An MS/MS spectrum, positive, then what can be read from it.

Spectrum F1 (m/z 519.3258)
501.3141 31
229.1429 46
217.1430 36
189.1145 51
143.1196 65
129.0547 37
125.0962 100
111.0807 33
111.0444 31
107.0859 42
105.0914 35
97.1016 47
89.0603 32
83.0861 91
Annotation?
Fragments with one fitting formula: 129.0547 C6H9O3+, 111.0807 C7H11O+, 111.0444 C6H7O2+, 107.0859 C8H11+, 105.0914 C5H13O2+, 97.1016 C7H13+, 89.0603 C4H9O2+, 83.0861 C6H11+. No confident formula. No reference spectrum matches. Retention 261 s.

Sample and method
Listed for the study as a whole: Homo sapiens, environmental samples
MS platform: Orbitrap (Q-Exactive)
Study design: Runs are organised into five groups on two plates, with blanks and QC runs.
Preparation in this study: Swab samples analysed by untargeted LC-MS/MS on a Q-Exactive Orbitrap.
Material: swab
